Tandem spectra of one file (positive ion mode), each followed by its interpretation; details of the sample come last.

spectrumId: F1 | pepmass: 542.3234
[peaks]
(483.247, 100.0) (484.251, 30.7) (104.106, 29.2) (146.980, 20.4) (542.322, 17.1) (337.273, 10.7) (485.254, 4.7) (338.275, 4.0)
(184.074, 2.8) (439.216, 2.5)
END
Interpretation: Ion formula C26H50NNaO7P+; adduct and structure open. Observed at 6.8 min.

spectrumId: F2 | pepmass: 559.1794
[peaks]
(291.082, 100.0) (365.103, 13.3) (292.085, 10.2) (279.096, 5.4)[C16H16NaO3+] (309.097, 4.1)
END
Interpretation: Ion formula probably C26H32NaO12+. Observed at 2.9 min.

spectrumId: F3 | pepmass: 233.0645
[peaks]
(139.000, 100.0) (111.006, 64.2)[C5H3O3+ loss of C4H10O4] (157.012, 12.3)[C6H5O5+ loss of C3H8O2] (140.000, 7.6) (113.023, 5.8) (127.035, 5.7) (68.995, 5.3)
END
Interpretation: Ion formula probably C9H13O7+. Class: Carboxylic acids and derivatives. Observed at 0.6 min.
Chance of each structure for C9H12O7 [M+H]+: 2-hydroxy-2-(2-oxo-2-prop-2-enoxyethyl)butanedioic acid, C=CCOC(=O)CC(O)(CC(=O)O)C(=O)O, p=10% | 8-hydroxy-6,10-dioxo-1,5-dioxecane-8-carboxylic acid, O=C1CC(O)(C(=O)O)CC(=O)OCCCO1, p=5% | not listed, p=85%

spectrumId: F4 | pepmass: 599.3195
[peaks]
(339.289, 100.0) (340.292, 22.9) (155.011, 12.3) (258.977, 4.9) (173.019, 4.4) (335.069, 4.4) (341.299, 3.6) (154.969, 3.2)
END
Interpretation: Ion formula probably C27H52O12P+. This scan alone may not settle the call. Observed at 6.9 min.

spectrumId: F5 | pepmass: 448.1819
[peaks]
(127.038, 100.0)[C6H7O3+] (145.048, 58.7)[C6H9O4+] (107.048, 42.4)[C7H7O+] (251.090, 36.0)[C13H15O5+ loss of C6H15NO6] (85.027, 32.9)[C4H5O2+] (203.051, 24.7) (291.081, 24.0) (97.026, 21.9)[C5H5O2+]
(219.018, 18.2) (261.029, 16.2)
END
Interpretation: Likely formula C19H26O11 ([M+NH4]+, ion C19H30NO11+). Observed at 3.2 min.
Chance of each structure for C19H26O11 [M+NH4]+: OCC1OC(O)C(O)C(O)C1OC1OC2COC(c3ccccc3)OC2C(O)C1O, p=10% | OCC1OC(OC2OC3COC(c4ccccc4)OC3C(O)C2O)C(O)C(O)C1O, p=6% | OCC1OC(OC2C(CO)OC(OC3=C=CC=CC=C3)C(O)C2O)C(O)C(O)C1O, p=4% | not listed, p=80%

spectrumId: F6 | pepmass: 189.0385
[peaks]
(111.007, 100.0)[C5H3O3+ loss of C2H6O3] (139.001, 45.2) (68.997, 28.2)[C3HO2+ loss of C4H8O4] (125.022, 8.1)[C6H5O3+ loss of CH2O2 + H2O] (101.021, 4.4)[C4H5O3+ loss of C3H4O3] (140.008, 3.9) (112.010, 3.4) (146.059, 3.3)
(87.008, 2.8)
END
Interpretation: Likely formula C7H8O6 ([M+H]+, ion C7H9O6+). Class: Carboxylic acids and derivatives. Observed at 0.4 min.
Chance of each structure for C7H8O6 [M+H]+: 2-(methoxycarbonylmethyl)but-2-enedioic acid, COC(=O)CC(=CC(=O)O)C(=O)O, p=10% | 3-(methoxycarbonyl)pent-2-enedioic acid, COC(=O)C(=CC(=O)O)CC(=O)O, p=6% | not listed, p=84%

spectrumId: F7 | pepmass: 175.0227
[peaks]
(111.006, 100.0)[C5H3O3+ loss of CH2O2 + H2O] (68.996, 90.5)[C3HO2+ loss of C3H6O4] (139.001, 23.0) (87.006, 21.3)[C3H3O3+ loss of C3H4O3] (115.002, 5.6)[C4H3O4+ loss of C2H4O2] (129.017, 4.4)[C5H5O4+ loss of CH2O2] (112.010, 3.3) (69.999, 2.1)
(140.004, 1.9)
END
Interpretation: Ion formula C6H7O6+; adduct and structure open. Class: Carboxylic acids and derivatives. Observed at 0.4 min.
Chance of each structure: Citric acid, O=C(O)CC(O)(CC(=O)O)C(=O)O as [M+H-H2O]+, p=30% | Aconitic acid, O=C(O)C=C(CC(=O)O)C(=O)O as [M+H]+, p=11% | 3,4-dihydroxyhexa-2,4-dienedioic acid, O=C(O)C=C(O)C(O)=CC(=O)O as [M+H]+, p=5% | not listed, p=54%

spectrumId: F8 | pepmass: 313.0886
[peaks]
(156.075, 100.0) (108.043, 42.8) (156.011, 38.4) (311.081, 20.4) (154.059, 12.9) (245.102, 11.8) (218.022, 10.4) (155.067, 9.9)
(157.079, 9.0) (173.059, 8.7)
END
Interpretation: Fragments with one fitting formula: 154.059 C6H8N3O2+. Observed at 4.3 min.

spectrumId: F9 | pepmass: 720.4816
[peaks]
(184.072, 100.0)[C5H15NO4P+] (688.457, 17.5) (365.106, 13.0) (689.462, 7.2) (185.075, 6.4) (86.094, 2.7) (124.997, 2.3) (377.272, 2.1)
(690.458, 1.9)
END
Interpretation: Ion formula probably C37H71NO10P+. Observed at 8.1 min.

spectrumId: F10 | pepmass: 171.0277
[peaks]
(111.006, 100.0)[C5H3O3+ loss of C2H4O2] (68.997, 49.7)[C3HO2+ loss of C4H6O3] (139.001, 27.3) (125.024, 10.3) (112.010, 5.3) (140.005, 3.7)
END
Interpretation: Likely formula C7H6O5 ([M+H]+, ion C7H7O5+). Observed at 0.5 min.
Chance of each structure: methyl 2-(2,5-dioxofuran-3-yl)acetate, COC(=O)CC1=CC(=O)OC1=O as [M+H]+, p=18% | 2-hydroxy-2-(2-methoxy-2-oxoethyl)butanedioic acid, COC(=O)CC(O)(CC(=O)O)C(=O)O as [M+H-2H2O]+, p=4% | methyl (2E)-2-(4-hydroxy-5-oxofuran-2-ylidene)acetate, COC(=O)C=C1C=C(O)C(=O)O1 as [M+H]+, p=4% | not listed, p=74%

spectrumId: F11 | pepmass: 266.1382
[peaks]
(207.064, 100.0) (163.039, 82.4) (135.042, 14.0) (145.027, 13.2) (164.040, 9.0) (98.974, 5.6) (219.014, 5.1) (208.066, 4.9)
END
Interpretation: Ion formula probably C14H20NO4+. This scan alone may not settle the call. Observed at 1.2 min.

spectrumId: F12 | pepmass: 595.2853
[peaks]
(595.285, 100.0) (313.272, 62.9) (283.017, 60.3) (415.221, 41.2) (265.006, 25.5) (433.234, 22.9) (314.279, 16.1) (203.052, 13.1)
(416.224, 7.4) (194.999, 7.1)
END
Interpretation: Formula candidates: C29H43N2O11+ 0.63. If right, neutral C29H42N2O11, [M+H]+. Assuming C29H43N2O11+: fragment formulas: 415.221 C28H31O3+, 313.272 C19H37O3+, 283.017 C10H7N2O8+, 203.052 C8H11O6+. Observed at 6.8 min.

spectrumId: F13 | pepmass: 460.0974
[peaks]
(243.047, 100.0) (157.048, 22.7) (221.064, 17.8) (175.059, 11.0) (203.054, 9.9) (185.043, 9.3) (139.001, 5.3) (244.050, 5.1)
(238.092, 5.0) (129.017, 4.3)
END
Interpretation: Formula candidates: C13H23N3O13P+ 0.22. Observed at 0.9 min.

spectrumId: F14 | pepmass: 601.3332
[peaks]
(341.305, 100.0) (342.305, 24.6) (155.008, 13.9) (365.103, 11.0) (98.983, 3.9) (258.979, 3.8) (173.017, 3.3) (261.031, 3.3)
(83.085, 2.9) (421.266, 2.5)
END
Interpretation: Ion formula probably C27H54O12P+. Another ion of the same compound would help confirm this. Observed at 7.4 min.

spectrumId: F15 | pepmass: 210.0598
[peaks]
(139.002, 100.0) (111.007, 88.8)[C5H3O3+ loss of CH9NO4] (140.004, 38.8) (129.017, 38.5)[C5H5O4+ loss of CH7NO3] (112.010, 29.6) (68.996, 17.4)[C3HO2+ loss of C3H11NO5] (87.006, 15.6) (101.021, 13.9)
(166.096, 13.6) (157.010, 13.5)
END
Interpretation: [M+NH4]+ of C6H8O7, probably Citric acid, O=C(O)CC(O)(CC(=O)O)C(=O)O. This scan alone may not settle the call. Observed at 0.4 min.
Chance of each structure for C6H8O7 [M+NH4]+: Citric acid, O=C(O)CC(O)(CC(=O)O)C(=O)O, p=72% | not listed, p=28%

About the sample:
Source given for the study: food metagenome
Mass spectrometer: maXis
Run details: material: Hard_candy; setting: solid material, frozen; method: C18 reverse phase UHPLC, ESI positive, Bruker maXis impact HD; food category: food_source_plant; extract: ethanol-water (19:1)
Data set: GFOP - Food - Beverage - Data set 1
Keywords: GFOP, Food, Beverage, FoodOmics, untargeted metabolomics
